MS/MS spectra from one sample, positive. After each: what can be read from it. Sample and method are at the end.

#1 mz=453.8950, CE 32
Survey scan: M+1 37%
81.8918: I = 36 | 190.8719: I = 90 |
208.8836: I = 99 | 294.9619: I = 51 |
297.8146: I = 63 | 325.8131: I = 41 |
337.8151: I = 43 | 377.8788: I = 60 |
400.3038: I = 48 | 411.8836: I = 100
Reads as inorganic or metal-containing ion. Confidence 0.80. tR 10.2 min.

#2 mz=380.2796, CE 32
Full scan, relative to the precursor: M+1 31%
72.0805: I = 4 C4H10N+ | 108.8475: I = 3 |
262.1783: I = 4 | 280.1913: I = 43 C16H26NO3+ |
380.2800: I = 100 C22H38NO4+ (precursor)
Tentative composition C22H38NO4+. Confidence 0.81. tR 10.2 min.

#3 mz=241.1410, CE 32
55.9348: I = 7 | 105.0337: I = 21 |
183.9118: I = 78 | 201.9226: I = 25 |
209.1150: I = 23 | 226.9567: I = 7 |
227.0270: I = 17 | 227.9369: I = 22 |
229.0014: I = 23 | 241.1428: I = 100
Reads as inorganic or metal-containing ion. This scan alone may not settle the call. Confidence 0.78. The spectrum may be mixed. tR 10.1 min.

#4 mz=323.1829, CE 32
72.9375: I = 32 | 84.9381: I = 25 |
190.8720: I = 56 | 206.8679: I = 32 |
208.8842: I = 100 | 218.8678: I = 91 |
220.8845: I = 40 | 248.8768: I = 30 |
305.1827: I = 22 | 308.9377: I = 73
Tentative composition C16H28NaO5+. This scan alone may not settle the call. Some main peaks are unassigned, so the spectrum may be mixed. The spectrum may be mixed. tR 10.1 min.

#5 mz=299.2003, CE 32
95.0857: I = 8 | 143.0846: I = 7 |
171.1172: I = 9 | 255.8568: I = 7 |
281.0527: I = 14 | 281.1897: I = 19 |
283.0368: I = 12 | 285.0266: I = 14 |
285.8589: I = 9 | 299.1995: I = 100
Composition C20H27O2+; not identified further. This scan alone may not settle the call. The spectrum may be mixed. tR 10.1 min.

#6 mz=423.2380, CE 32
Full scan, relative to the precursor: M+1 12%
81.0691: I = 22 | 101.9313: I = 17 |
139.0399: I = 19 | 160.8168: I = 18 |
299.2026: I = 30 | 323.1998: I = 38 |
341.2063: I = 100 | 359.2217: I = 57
Tentative composition C23H35O7+. This scan alone may not settle the call. tR 10.2 min.

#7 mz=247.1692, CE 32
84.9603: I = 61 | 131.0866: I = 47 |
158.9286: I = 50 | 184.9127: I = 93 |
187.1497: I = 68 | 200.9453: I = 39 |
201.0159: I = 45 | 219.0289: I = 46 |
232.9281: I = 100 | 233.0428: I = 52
Composition C16H23O2+; not identified further. This scan alone may not settle the call. Some main peaks are unassigned, so the spectrum may be mixed. The spectrum may be mixed. tR 10.1 min.

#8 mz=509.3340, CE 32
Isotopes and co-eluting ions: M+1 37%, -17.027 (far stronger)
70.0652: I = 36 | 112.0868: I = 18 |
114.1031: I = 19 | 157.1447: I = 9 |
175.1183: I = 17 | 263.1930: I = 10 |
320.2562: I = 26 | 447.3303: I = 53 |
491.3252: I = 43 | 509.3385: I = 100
Small ions: 157.1447 C7H17N4+, 114.1031 C5H12N3+, 112.0868 C5H10N3+, 70.0652 C4H8N+. Possible markers: 70.0652 (proline immonium). tR 10.1 min.

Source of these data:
Source: Homo sapiens
Mass spectrometer: Thermo Q Exactive HF-X Orbitrap
Study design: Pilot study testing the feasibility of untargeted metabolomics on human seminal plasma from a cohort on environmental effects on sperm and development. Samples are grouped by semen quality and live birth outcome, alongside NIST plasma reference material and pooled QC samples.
Sample: material: seminal plasma; birth outcome: Not-live birth; clinical group: low semen quality; chromatography: Reversed phase; Acquity UPLC HSS T3 C18 (100 x 2.1mm, 1.8um); seminal quality: LSQ
Dataset: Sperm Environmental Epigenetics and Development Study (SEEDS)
